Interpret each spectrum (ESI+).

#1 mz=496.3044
strong (>30%): 184.0736 [C5H15NO4P+]
medium (5-30%): 86.0971 [C5H12N+] 104.1076 [C5H14NO+] 121.1015 [C9H13+] 125.0001 [C2H6O4P+] 149.0963 [C10H13O+] 167.1069 [C10H15O2+] 177.0912 [C11H13O2+] 195.1018 [C11H15O3+] 289.1283 478.2949 [C23H45NO7P+ (H2O lost)] 496.3101 [precursor]
weak (<5%): 213.1120 [C11H17O4+] 266.1516 [C11H25NO4P+] 443.2286
Probably PC 15:0, C23H46NO8P, as [M+H]+. This scan alone may not settle the call. (p = 0.86). RT 5.3 min.

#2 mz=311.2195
strong (>30%): 81.0706 [C6H9+] 85.0654 [C5H9O+] 93.0705 [C7H9+] 95.0861 [C7H11+] 99.0810 [C6H11O+] 107.0860 [C8H11+] 109.1017 [C8H13+] 121.1015 [C9H13+] 125.0964 [C8H13O+] 139.1120 [C9H15O+] 151.1119 [C10H15O+] 275.2006 293.2107 [C16H30NaO3+ (H2O lost)] 293.2336
medium (5-30%): 79.0549 [C6H7+] 97.1018 [C7H13+] 133.1014 [C10H13+] 165.1276 [C11H17O+]
Best ion formula, uncertain: C16H32NaO4+. The call may need more than this one scan. (p = 0.51). RT 5.4 min.

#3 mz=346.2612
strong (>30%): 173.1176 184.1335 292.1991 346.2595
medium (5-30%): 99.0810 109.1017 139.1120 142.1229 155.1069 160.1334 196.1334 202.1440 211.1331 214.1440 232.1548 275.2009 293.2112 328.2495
Fragments with one fitting formula: 142.1229 C8H16NO+, 139.1120 C9H15O+, 109.1017 C8H13+, 99.0810 C6H11O+. Formula: undetermined. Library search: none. RT 5.3 min.

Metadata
Source: Mus musculus
Acquired on: Q Exactive
Study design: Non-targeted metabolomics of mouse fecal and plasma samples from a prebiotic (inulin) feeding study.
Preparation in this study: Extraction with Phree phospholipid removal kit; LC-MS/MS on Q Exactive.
Treatment: inulin prebiotic
Extract: Phree phospholipid removal kit
Material: feces
Data set: Plasma and Fecal Samples
